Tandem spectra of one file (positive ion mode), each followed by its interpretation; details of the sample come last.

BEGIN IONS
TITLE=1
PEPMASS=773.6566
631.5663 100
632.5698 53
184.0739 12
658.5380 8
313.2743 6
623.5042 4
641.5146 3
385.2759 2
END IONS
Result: Best ion formula, uncertain: C44H90N2O6P+. This scan alone may not settle the call. RT 443 s.

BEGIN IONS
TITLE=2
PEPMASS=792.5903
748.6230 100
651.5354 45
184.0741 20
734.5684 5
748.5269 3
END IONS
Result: Best ion formula, uncertain: C46H83NO7P+. RT 449 s.

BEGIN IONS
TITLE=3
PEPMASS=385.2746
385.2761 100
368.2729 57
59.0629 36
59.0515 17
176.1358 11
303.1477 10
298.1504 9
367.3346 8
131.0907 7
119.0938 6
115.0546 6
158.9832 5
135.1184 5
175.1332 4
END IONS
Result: Best ion formula, uncertain: C25H37O3+. Possibly formed in the source. RT 470 s.

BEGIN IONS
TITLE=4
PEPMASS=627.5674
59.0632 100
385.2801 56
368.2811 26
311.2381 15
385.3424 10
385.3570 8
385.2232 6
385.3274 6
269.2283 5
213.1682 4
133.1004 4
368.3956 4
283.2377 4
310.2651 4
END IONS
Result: Best ion formula, uncertain: C37H75N2O5+. Another ion of the same compound would help confirm this. RT 470 s.

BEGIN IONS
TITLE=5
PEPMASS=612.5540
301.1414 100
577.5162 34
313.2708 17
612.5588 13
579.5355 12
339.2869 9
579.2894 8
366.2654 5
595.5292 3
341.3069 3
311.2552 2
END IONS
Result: Ion formula C37H74NO5+; adduct and structure open. This scan alone may not settle the call. RT 481 s.

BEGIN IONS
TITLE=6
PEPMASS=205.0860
149.0239 100 C8H5O3+ (C4H8 lost)
130.1601 49
121.0295 11 C7H5O2+ (C5H8O lost)
181.9827 3
205.0853 3 C12H13O3+ (precursor)
65.0408 2
END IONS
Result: Ion formula C12H13O3+; adduct and structure open. Class: Benzene and substituted derivatives. RT 514 s.
Structure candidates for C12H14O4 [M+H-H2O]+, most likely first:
- Monobutyl phthalate, CCCCOC(=O)c1ccccc1C(=O)O, p=0.30
- not listed, p=0.70

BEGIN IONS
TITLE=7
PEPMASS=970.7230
760.5850 100
184.0727 38 C5H15NO4P+
449.3370 22
970.7125 7
395.2575 3
412.2865 2
END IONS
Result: A weak lead: PC 50:8, C58H100NO8P, [M+H]+. RT 518 s.

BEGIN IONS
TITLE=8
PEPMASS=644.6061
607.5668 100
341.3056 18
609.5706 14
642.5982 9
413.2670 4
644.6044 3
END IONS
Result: Likely inorganic or metal-containing ion. RT 530 s.

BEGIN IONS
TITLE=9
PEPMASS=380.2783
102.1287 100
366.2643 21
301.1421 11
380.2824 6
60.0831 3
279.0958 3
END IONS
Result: Candidate ion formulas, none certain: C22H38NO4+, score 0.69. The first would be C22H37NO4 as [M+H]+. If C22H38NO4+: main product ions: 366.2643 C21H36NO4+, 102.1287 C6H16N+. RT 564 s.

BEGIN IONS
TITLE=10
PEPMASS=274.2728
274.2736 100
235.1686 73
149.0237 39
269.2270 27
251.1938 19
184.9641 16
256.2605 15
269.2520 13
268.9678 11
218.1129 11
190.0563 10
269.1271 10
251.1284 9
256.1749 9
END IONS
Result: Best ion formula, uncertain: C16H36NO2+. Much of the strong signal is not assigned to this ion. RT 569 s.

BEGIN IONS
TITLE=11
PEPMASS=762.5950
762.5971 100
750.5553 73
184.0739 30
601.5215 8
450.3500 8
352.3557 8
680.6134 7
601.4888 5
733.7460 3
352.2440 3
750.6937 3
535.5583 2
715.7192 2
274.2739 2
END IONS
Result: Best ion formula, uncertain: C42H85NO8P+. This scan alone may not settle the call. RT 570 s.

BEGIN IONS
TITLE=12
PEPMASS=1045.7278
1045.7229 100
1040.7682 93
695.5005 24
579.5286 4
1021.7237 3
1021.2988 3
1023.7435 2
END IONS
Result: Best ion formula, uncertain: C69H98NaO6+. RT 580 s.

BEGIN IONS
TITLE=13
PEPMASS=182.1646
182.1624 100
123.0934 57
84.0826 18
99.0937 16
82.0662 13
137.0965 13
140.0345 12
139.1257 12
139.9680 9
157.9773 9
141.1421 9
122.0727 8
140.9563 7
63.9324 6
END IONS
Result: Low-mass fragments fit 82.0662 C5H8N+. RT 586 s.

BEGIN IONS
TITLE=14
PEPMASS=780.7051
149.0233 100 C8H5O3+
442.3423 22
425.3093 22
509.4487 19
175.1309 7
521.4561 6 C33H61O4+
507.4390 5 C32H59O4+
535.4872 5
745.6602 5
209.0871 4
535.4646 4
233.1800 4
523.4659 3
745.6345 3
END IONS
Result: Best ion formula, uncertain: C48H94NO6+. RT 594 s.

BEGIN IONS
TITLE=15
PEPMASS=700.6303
683.5995 100 C42H83O4S+ (NH3 lost)
143.0166 43 C6H7O2S+
700.6276 43 C42H86NO4S+ (precursor)
413.3081 33
602.5225 15 C35H72NO4S+ (C7H14 lost)
580.5473 8 C37H74NOS+
161.0258 7
115.0219 3
269.1541 3
580.5192 3
683.6602 2
431.3362 2
END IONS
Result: Tentatively octadecyl 3-(3-octadecoxy-3-oxopropyl)sulfanylpropanoate, CCCCCCCCCCCCCCCCCCOC(=O)CCSCCC(=O)OCCCCCCCCCCCCCCCCCC or a related isomer (C42H82O4S, [M+NH4]+). RT 596 s.
Structure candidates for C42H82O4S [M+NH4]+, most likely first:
- octadecyl 3-(3-octadecoxy-3-oxopropyl)sulfanylpropanoate, CCCCCCCCCCCCCCCCCCOC(=O)CCSCCC(=O)OCCCCCCCCCCCCCCCCCC, p=0.51
- CC(C)CCCCCCCCCCCCCCCOC(=O)CCSCCC(=O)OCCCCCCCCCCCCCCCC(C)C, p=0.11
- not listed, p=0.38

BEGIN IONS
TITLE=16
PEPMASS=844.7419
844.7383 100 C53H98NO6+ (precursor)
700.4950 92
683.6020 76 C45H79O4+
700.6293 47 C45H82NO4+
413.3099 29 C30H39N+•
602.5190 18 C38H68NO4+
573.4911 16 C37H65O4+
547.4731 16 C35H63O4+
580.5399 14
143.0142 10
700.4216 9
549.4824 8
700.7034 6
599.4963 5
END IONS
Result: Best ion formula, uncertain: C53H98NO6+. RT 596 s.

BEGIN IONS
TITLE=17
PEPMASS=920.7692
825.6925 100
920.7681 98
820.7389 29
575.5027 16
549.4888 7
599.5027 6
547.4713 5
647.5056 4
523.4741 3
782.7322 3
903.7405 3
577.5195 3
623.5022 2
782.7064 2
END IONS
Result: Ion formula C59H102NO6+; adduct and structure open. RT 607 s.

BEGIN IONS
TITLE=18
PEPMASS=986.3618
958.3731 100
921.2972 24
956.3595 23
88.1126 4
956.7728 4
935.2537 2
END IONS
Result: Losses from the precursor: CO to 958.3731, CH2O to 956.3595. RT 626 s.

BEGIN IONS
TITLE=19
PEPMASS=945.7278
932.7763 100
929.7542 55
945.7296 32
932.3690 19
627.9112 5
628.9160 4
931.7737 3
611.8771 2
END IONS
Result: Ion formula C59H102KO6+; adduct and structure open. Another ion of the same compound would help confirm this. Much of the strong signal is not assigned to this ion. RT 631 s.

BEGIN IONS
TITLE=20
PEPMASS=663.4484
663.4548 100 C42H64O4P+ (precursor)
607.3936 31 C38H56O4P+ (C4H8 lost)
495.2659 31 C30H40O4P+
551.3270 25 C34H48O4P+
261.1302 16
439.2030 7 C26H32O4P+
205.0124 4
149.0243 2
383.1389 2
242.9690 2
196.0255 2
181.9807 2
646.7009 2
205.9876 1
END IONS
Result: [M+H]+ of C42H63O4P; probably Tris(2,4-di-tert-butylphenyl)phosphate, CC(C)(C)c1ccc(OP(=O)(Oc2ccc(C(C)(C)C)cc2C(C)(C)C)Oc2ccc(C(C)(C)C)cc2C(C)(C)C)c(C(C)(C)C)c1 or a near isomer. Class: Organic phosphoric acids and derivatives. RT 641 s.
Structure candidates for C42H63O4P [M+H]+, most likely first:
- Tris(2,4-di-tert-butylphenyl)phosphate, CC(C)(C)c1ccc(OP(=O)(Oc2ccc(C(C)(C)C)cc2C(C)(C)C)Oc2ccc(C(C)(C)C)cc2C(C)(C)C)c(C(C)(C)C)c1, p=0.45
- not listed, p=0.55

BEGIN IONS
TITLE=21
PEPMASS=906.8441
906.8500 100 C57H112NO6+ (precursor)
885.7908 42
605.5512 39 C39H73O4+
607.5676 18 C39H75O4+
579.5362 13 C37H71O4+
633.5807 11 C41H77O4+
880.8329 10 C55H110NO6+ (C2H2 lost)
577.5182 4 C37H69O4+
635.5948 1
END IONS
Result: Ion formula C57H112NO6+; adduct and structure open. RT 660 s.

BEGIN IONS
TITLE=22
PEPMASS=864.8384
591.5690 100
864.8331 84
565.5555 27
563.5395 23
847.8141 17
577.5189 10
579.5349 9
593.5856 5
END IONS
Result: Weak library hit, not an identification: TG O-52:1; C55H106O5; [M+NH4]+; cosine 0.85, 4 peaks. Losses from the precursor: NH3 to 847.8141. RT 669 s.

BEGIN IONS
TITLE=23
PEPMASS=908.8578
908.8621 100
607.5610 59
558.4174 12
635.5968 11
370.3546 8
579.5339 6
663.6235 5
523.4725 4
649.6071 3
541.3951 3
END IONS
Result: Best ion formula, uncertain: C57H114NO6+. This scan alone may not settle the call. RT 671 s.

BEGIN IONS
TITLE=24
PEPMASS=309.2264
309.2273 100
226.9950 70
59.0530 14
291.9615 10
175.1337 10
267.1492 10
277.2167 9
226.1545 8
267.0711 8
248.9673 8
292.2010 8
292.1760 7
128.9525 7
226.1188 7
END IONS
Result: Losses from the precursor: NH3 to 292.2010. RT 682 s.

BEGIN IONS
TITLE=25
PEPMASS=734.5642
579.5349 100 C37H71O4+
734.5698 84 C40H81NO8P+ (precursor)
184.0736 24 C5H15NO4P+
694.5379 19 C37H77NO8P+ (C3H4 lost)
END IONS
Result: Ion C40H81NO8P+, likely [M+H]+ of C40H80NO8P; structure open. Class: Glycerophospholipids. RT 690 s.
Structure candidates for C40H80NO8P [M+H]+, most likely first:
- CCCCCCCCCCCCCCCCC(=O)OCC(COP(=O)(O)OCCNC)OC(=O)CCCCCCCCCCCCCCCC, p=0.30
- PE-NMe(16:0/18:0), CCCCCCCCCCCCCCCCCC(=O)OC(COC(=O)CCCCCCCCCCCCCCC)COP(=O)(O)OCCNC, p=0.03
- not listed, p=0.67

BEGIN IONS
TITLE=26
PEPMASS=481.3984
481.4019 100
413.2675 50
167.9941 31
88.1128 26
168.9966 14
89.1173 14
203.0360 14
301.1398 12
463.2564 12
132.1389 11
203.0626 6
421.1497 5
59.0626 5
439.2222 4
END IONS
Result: Low-mass fragments fit 132.1389 C7H18NO+, 88.1128 C5H14N+. RT 699 s.

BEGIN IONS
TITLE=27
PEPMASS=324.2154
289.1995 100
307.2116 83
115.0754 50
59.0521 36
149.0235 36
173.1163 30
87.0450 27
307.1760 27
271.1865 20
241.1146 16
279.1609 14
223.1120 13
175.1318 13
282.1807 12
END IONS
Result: Low-mass fragments fit 87.0450 C4H7O2+. RT 727 s.

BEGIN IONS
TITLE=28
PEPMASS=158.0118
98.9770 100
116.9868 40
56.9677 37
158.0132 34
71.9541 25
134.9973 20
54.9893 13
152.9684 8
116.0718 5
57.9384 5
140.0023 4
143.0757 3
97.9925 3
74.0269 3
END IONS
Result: Likely inorganic or metal-containing ion. RT 740 s.

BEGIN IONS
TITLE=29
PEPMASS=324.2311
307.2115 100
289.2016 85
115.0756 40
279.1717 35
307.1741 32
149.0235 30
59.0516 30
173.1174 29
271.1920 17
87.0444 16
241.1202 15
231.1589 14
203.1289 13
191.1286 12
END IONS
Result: Low-mass fragments fit 87.0444 C4H7O2+. RT 742 s.

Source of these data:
Method: QTOF positive mode
Run type: pooled QC
Study: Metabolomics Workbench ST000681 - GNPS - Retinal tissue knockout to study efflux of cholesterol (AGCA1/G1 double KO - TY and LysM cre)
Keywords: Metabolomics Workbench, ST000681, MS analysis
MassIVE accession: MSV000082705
